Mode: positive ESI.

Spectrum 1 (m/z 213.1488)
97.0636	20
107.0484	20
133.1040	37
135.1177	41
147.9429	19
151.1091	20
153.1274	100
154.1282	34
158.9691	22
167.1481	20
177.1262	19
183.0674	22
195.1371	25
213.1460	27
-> Tentatively Dihydrojasmonic Acid, CCCCCC1C(=O)CCC1CC(=O)O (C12H20O3, [M+H]+). Some main peaks are unassigned, so the spectrum may be mixed. RT 4.3 min.

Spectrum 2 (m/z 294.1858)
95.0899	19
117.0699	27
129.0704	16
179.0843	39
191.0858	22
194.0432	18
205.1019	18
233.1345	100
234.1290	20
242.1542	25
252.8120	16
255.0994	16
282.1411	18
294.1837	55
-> Ion formula C20H24NO+; adduct and structure open. RT 4.6 min.

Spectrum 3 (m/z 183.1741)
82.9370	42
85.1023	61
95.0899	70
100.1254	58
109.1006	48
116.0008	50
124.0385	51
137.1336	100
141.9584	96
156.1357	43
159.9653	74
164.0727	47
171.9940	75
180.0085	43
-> Tentative composition C12H23O+. Some main peaks are unassigned, so the spectrum may be mixed. RT 4.8 min.

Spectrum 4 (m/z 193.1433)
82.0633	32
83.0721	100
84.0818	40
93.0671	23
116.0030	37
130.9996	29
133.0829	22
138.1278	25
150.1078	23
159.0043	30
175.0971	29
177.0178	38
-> By mass alone: 138.1278 C9H16N+, 84.0818 C5H10N+. Often a marker: 84.0818 (lysine or pipecolate immonium); isomers are possible. No formula scored well. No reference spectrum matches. RT 4.9 min.

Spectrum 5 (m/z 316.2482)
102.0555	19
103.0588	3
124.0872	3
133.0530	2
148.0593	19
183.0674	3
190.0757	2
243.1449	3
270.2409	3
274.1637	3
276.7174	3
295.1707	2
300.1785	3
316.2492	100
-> Tentative composition C17H34NO4+. RT 4.9 min.
Annotated peaks: 316.2492: precursor; 270.2409: C16H32NO2+ (CH2O2 lost); 148.0593: C5H10NO4+ (C12H24 lost); 102.0555: C4H8NO2+

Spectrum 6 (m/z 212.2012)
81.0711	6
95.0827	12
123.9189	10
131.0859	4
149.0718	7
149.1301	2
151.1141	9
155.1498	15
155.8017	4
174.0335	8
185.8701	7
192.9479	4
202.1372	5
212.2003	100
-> By mass alone: 81.0711 C6H9+. No formula scored well. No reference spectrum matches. RT 4.9 min.

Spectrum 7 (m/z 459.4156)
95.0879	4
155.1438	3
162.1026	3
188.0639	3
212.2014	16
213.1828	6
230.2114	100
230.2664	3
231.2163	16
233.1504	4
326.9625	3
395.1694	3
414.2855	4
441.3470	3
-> The ion at 230.2114 would be the monomer if this is a proton-bound dimer. Tentative formulas, best first: C26H55N2O4+ (score 0.09, explains 51%). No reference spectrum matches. RT 4.9 min.

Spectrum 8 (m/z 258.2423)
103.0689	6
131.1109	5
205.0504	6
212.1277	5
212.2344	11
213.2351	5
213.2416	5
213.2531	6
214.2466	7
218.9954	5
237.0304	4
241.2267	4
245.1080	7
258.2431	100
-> Tentative composition C15H32NO2+. A better scan would help confirm this. RT 5.0 min.

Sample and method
Organism listed for the study: Homo sapiens
Acquired on: maXis
Preparation in this study: Products extracted in 50:50 ethanol/water, dried, resuspended with internal standards (fluconazole, amitriptyline); UPLC C18 column, maXis Q-TOF, positive ESI, data-dependent MS/MS, m/z 80-2000.
Method: UPLC-Q-TOF maXis positive mode
Material: personal beauty product
Title: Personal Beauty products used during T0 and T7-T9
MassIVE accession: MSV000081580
